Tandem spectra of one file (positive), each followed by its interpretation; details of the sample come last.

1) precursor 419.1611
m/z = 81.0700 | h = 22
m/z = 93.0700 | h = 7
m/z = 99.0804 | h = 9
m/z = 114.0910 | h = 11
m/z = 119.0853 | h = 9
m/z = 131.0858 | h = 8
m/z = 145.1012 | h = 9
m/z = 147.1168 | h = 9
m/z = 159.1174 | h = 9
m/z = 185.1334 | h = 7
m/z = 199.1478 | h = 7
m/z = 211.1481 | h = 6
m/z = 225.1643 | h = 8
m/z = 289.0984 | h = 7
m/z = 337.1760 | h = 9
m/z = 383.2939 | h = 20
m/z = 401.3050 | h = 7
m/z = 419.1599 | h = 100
Small ions: 159.1174 C12H15+, 147.1168 C11H15+, 145.1012 C11H13+, 131.0858 C10H11+, 119.0853 C9H11+, 99.0804 C6H11O+, 93.0700 C7H9+, 81.0700 C6H9+. No formula scored well. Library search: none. tR 233 s.

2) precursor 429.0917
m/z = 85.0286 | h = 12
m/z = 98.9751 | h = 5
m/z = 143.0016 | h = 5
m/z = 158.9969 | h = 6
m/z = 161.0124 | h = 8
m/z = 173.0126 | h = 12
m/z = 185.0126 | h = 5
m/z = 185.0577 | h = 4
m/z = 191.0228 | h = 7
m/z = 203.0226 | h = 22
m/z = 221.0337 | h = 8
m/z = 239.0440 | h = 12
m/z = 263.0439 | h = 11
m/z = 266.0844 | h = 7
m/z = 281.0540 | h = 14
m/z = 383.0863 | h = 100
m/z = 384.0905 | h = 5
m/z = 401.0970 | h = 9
Precursor loses CH2O2 to 383.0863. Small ions: 85.0286 C4H5O2+. No formula scored well. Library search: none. tR 18 s.

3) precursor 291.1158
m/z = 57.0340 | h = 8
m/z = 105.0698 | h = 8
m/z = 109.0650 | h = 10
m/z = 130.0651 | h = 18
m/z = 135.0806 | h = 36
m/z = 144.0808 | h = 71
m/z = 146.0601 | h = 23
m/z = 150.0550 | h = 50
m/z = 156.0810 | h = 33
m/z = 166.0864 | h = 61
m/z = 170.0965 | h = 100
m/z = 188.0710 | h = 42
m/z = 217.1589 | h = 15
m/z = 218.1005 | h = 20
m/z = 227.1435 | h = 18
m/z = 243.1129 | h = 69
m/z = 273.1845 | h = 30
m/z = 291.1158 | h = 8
C15H19N2O2S+; most likely C15H18N2O2S as [M+H]+. No structure assigned. tR 184 s.
Structure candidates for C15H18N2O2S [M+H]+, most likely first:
CSCCC1NC(C(=O)O)Cc2c1[nH]c1ccccc21 (in silico): 19%
something else: 81%
Assigned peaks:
57.0340 C3H5O+
105.0698 C8H9+
109.0650 C7H9O+
130.0651 C9H8N+
135.0806 C9H11O+
144.0808 C10H10N+
146.0601 C9H8NO+
150.0550 C8H8NO2+
156.0810 C11H10N+
166.0864 C9H12NO2+
170.0965 C12H12N+
188.0710 C11H10NO2+
218.1005 C13H16NS+
243.1129 C14H15N2O2+
291.1158 C15H19N2O2S+ (precursor)

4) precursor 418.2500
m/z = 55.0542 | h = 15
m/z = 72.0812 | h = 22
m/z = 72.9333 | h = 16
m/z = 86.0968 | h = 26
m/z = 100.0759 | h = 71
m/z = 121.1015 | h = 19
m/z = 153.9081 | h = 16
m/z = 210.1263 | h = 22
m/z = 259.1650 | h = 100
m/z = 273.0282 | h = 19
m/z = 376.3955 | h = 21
Small ions: 121.1015 C9H13+, 100.0759 C5H10NO+, 86.0968 C5H12N+, 72.0812 C4H10N+, 55.0542 C4H7+. Commonly read as 86.0968 (leucine or isoleucine immonium), though other structures fit. No formula scored well. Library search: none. tR 199 s.

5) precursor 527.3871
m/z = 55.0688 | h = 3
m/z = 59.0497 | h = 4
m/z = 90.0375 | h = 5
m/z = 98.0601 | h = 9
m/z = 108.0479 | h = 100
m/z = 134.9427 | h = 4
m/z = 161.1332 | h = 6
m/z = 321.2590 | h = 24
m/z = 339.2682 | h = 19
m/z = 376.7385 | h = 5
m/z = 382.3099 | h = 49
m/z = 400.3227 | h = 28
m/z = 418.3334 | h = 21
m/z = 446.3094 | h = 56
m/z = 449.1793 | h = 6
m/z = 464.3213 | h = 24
Formula candidates: C29H55N2O4S+ (73% of fragment height). Assuming C29H55N2O4S+: peaks explained: 464.3213 C27H46NO3S+, 446.3094 C27H44NO2S+, 400.3227 C26H42NO2+, 382.3099 C26H40NO+, 161.1332 C12H17+, 108.0479 C3H10NOS+, 98.0601 C5H8NO+, 90.0375 C3H8NS+. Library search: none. tR 263 s.

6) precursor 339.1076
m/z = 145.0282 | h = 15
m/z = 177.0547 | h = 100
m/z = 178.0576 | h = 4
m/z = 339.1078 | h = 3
Composition C16H19O8+; not identified further. Class: Cinnamic acids and derivatives. This scan alone may not settle the call. tR 210 s.
Assigned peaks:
145.0282 C9H5O2+
177.0547 C10H9O3+
339.1078 C16H19O8+ (precursor)

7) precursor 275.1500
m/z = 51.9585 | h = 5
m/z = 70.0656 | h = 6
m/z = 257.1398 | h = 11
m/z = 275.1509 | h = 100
Ion formula probably C14H19N4O2+. tR 85 s.
Assigned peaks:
70.0656 C4H8N+
257.1398 C14H17N4O+
275.1509 C14H19N4O2+ (precursor)

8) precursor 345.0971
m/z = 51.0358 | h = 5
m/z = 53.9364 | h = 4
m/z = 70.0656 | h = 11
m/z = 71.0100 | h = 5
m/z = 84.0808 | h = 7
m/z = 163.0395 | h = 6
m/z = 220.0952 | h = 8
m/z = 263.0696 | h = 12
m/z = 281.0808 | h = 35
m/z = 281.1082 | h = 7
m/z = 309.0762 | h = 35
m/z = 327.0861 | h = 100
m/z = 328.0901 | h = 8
Precursor loses H2O to 327.0861, 2 H2O to 309.0762, CH2O2 + H2O to 281.0808. Small ions: 84.0808 C5H10N+, 70.0656 C4H8N+. No formula scored well. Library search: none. tR 141 s.

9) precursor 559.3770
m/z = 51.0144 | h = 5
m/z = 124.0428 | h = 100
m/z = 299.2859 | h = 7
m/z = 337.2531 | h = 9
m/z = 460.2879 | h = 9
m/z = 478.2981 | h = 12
Ion formula probably C29H55N2O6S+. tR 248 s.
Assigned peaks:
124.0428 C3H10NO2S+
337.2531 C16H37N2O3S+
460.2879 C27H42NO3S+
478.2981 C27H44NO4S+

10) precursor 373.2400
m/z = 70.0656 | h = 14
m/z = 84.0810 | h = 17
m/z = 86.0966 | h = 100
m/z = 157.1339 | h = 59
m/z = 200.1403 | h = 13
Small ions: 157.1339 C8H17N2O+, 86.0966 C5H12N+, 84.0810 C5H10N+, 70.0656 C4H8N+. Commonly read as 86.0966 (leucine or isoleucine immonium), 84.0810 (lysine or pipecolate immonium), though other structures fit. No formula scored well. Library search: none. tR 168 s.

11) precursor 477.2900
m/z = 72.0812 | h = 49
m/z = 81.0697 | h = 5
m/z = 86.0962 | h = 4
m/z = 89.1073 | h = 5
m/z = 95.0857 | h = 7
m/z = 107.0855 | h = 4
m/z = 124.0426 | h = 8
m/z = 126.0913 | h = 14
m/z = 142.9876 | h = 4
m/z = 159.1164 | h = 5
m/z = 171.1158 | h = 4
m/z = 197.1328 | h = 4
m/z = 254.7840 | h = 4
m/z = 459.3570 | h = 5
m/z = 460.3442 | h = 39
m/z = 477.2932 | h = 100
Ion formula probably C20H45O12+. Another ion of the same compound would help confirm this. tR 225 s.

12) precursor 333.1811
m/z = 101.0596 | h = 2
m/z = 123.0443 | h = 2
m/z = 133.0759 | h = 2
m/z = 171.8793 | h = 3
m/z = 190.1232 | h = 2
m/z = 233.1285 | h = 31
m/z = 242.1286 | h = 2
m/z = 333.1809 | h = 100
Ion formula probably C21H26NaO2+. Another ion of the same compound would help confirm this. tR 149 s.

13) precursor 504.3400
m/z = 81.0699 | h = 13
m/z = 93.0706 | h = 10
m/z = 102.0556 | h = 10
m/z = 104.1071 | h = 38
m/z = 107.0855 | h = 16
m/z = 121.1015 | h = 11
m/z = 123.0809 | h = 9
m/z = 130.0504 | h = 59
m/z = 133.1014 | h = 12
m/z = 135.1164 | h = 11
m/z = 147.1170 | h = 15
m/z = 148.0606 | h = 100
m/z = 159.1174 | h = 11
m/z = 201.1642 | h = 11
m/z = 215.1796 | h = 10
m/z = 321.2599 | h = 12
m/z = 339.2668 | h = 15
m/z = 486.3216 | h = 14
Small ions: 159.1174 C12H15+, 148.0606 C5H10NO4+, 147.1170 C11H15+, 135.1164 C10H15+, 133.1014 C10H13+, 130.0504 C5H8NO3+, 123.0809 C8H11O+, 121.1015 C9H13+, 107.0855 C8H11+, 104.1071 C5H14NO+, 102.0556 C4H8NO2+, 93.0706 C7H9+, 81.0699 C6H9+. Commonly read as 104.1071 (choline), though other structures fit. Formula candidates: C24H52NNaO6P+ (88% of fragment height). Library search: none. tR 270 s.

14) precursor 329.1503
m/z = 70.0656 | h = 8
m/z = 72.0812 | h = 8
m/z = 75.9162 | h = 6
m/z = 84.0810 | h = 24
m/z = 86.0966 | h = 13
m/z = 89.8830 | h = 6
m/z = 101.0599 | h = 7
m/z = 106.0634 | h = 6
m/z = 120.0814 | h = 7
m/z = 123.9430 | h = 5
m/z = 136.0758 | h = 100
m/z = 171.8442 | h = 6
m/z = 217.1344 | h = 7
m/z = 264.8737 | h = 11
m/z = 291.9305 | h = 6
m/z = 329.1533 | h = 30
Ion formula probably C18H21N2O4+. tR 145 s.
Assigned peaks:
70.0656 C4H8N+
72.0812 C4H10N+
84.0810 C5H10N+
86.0966 C5H12N+
101.0599 C5H9O2+
120.0814 C8H10N+
136.0758 C8H10NO+
217.1344 C13H17N2O+
329.1533 C18H21N2O4+ (precursor)

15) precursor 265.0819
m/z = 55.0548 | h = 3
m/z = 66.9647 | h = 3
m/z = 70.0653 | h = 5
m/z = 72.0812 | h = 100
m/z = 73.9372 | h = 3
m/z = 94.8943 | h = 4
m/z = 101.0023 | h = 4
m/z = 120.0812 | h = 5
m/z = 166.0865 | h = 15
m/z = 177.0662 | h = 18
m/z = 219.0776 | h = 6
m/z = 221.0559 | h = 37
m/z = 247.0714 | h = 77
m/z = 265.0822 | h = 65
Ion formula probably C12H13N2O5+. tR 118 s.
Assigned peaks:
70.0653 C4H8N+
120.0812 C8H10N+
166.0865 C9H12NO2+
177.0662 C9H9N2O2+
221.0559 C10H9N2O4+
247.0714 C12H11N2O4+
265.0822 C12H13N2O5+ (precursor)

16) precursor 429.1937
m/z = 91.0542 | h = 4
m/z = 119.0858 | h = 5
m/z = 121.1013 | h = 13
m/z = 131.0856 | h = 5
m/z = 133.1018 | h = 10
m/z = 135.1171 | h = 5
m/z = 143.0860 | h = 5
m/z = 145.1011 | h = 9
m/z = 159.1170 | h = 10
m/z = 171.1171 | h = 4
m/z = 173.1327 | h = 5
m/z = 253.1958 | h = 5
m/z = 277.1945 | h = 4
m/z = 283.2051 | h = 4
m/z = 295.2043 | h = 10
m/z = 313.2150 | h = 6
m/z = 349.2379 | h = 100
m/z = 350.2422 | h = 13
C21H33O7S+; most likely C21H32O7S as [M+H]+. No structure assigned. Class: Steroids and steroid derivatives. tR 205 s.
Assigned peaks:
91.0542 C7H7+
119.0858 C9H11+
121.1013 C9H13+
131.0856 C10H11+
133.1018 C10H13+
135.1171 C10H15+
143.0860 C11H11+
145.1011 C11H13+
159.1170 C12H15+
171.1171 C13H15+
173.1327 C13H17+
253.1958 C19H25+
283.2051 C20H27O+
349.2379 C21H33O4+

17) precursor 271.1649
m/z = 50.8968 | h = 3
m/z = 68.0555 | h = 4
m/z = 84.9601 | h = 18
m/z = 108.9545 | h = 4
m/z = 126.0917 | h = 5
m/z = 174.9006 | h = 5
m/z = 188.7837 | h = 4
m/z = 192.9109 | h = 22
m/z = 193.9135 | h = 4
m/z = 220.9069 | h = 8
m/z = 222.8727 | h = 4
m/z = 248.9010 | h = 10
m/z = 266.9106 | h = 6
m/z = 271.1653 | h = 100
Likely inorganic or metal-containing ion. tR 90 s.

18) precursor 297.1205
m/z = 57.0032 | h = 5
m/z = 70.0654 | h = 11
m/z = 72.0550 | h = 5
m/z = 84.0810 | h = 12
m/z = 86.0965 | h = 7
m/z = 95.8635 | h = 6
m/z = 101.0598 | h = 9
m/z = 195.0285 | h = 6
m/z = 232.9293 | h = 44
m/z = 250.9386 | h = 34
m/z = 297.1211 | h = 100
Ion formula probably C15H18N2NaO3+. Another ion of the same compound would help confirm this. tR 150 s.

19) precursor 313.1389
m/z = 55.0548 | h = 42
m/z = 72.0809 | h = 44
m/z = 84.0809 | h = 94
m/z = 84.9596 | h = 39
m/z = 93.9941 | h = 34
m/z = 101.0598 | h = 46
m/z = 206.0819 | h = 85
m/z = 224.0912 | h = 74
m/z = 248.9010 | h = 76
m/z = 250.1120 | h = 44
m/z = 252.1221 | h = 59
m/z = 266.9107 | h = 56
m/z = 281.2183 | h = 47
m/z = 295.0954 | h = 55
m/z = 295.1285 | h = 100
Ion formula probably C14H21N2O6+. tR 40 s.
Structure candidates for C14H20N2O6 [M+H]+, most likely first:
CC(N)C(=O)N1CC2(C)OC(=O)C3=C(O)CC(O)C(O)C3C12: 6%
CN(C)C(=O)Oc1cc(OC(=O)N(C)C)cc(C(O)CO)c1: 4%
something else: 90%
Assigned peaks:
55.0548 C4H7+
72.0809 C4H10N+
84.0809 C5H10N+
101.0598 C5H9O2+
206.0819 C11H12NO3+
224.0912 C11H14NO4+
252.1221 C13H18NO4+
295.1285 C14H19N2O5+

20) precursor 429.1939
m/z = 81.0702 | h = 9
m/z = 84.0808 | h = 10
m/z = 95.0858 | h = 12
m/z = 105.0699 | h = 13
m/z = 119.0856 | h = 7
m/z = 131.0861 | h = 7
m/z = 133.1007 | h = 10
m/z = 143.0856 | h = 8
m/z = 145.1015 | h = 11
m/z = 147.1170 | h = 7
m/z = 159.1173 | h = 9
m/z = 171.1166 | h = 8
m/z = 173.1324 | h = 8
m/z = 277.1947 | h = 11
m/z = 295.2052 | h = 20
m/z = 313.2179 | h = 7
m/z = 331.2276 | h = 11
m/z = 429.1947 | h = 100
Small ions: 173.1324 C13H17+, 171.1166 C13H15+, 159.1173 C12H15+, 147.1170 C11H15+, 145.1015 C11H13+, 143.0856 C11H11+, 133.1007 C10H13+, 131.0861 C10H11+, 119.0856 C9H11+, 105.0699 C8H9+, 95.0858 C7H11+, 84.0808 C5H10N+, 81.0702 C6H9+. Commonly read as 84.0808 (lysine or pipecolate immonium), though other structures fit. No formula scored well. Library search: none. tR 174 s.

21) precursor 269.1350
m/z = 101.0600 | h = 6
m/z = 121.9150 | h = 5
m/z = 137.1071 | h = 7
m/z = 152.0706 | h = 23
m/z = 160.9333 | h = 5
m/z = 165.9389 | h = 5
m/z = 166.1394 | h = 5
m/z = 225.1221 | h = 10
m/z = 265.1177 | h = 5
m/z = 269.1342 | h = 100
Small ions: 101.0600 C5H9O2+. No formula scored well. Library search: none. tR 131 s.

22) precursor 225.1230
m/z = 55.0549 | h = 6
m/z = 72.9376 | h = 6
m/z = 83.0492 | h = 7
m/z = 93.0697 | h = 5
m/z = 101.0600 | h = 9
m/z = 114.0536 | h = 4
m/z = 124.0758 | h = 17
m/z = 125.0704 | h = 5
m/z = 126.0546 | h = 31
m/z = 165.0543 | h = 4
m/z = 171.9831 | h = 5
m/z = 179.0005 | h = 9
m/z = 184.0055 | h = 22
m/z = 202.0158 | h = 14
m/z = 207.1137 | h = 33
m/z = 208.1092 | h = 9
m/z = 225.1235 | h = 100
C11H17N2O3+; most likely C11H16N2O3 as [M+H]+. No structure assigned. tR 64 s.
Structure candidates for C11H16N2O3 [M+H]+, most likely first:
Nifenalol, CC(C)NCC(O)c1ccc([N+](=O)[O-])cc1: 23%
O=C(O)CN1CC=CCN(CC2CC2)C1=O: 5%
something else: 72%
Assigned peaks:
55.0549 C4H7+
83.0492 C5H7O+
93.0697 C7H9+
101.0600 C5H9O2+
124.0758 C7H10NO+
125.0704 C6H9N2O+
126.0546 C6H8NO2+
165.0543 C9H9O3+
207.1137 C11H15N2O2+
225.1235 C11H17N2O3+ (precursor)

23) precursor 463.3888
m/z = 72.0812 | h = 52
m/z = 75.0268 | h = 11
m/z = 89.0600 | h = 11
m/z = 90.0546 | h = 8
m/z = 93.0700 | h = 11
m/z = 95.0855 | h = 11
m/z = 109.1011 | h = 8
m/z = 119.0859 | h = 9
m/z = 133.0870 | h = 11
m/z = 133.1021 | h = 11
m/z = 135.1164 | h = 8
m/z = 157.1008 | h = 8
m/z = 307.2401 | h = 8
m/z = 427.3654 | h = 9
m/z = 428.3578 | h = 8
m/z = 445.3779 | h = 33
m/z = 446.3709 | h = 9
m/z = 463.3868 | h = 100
Precursor loses H2O to 445.3779. Small ions: 157.1008 C12H13+, 135.1164 C10H15+, 119.0859 C9H11+, 109.1011 C8H13+, 95.0855 C7H11+, 93.0700 C7H9+, 90.0546 C3H8NO2+, 89.0600 C4H9O2+, 72.0812 C4H10N+. Commonly read as 89.0600 (polyethylene glycol unit), though other structures fit. No formula scored well. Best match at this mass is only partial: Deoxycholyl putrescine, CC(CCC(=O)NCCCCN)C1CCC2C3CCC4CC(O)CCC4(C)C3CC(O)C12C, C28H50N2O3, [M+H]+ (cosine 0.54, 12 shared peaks). tR 244 s.

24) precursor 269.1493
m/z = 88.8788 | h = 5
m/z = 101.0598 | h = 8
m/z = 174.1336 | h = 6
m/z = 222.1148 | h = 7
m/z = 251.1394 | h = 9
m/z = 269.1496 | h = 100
Ion formula probably C13H21N2O4+. tR 58 s.

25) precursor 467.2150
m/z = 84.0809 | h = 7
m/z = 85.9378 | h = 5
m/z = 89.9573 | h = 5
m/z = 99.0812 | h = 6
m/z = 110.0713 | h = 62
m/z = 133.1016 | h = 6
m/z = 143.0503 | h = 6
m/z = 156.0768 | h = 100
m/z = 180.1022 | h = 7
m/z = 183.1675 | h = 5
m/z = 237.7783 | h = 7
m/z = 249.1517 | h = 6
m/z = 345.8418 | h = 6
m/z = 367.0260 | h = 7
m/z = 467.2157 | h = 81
Composition C24H32N2NaO6+; not identified further. Another ion of the same compound would help confirm this. tR 203 s.

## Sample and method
Sample origin: Rattus norvegicus
MS platform: Q Exactive
Preparation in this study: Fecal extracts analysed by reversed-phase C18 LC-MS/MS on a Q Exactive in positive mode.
Treatment: prebiotic diet
Material: feces
Study: ONR Primary - Rat - fecal
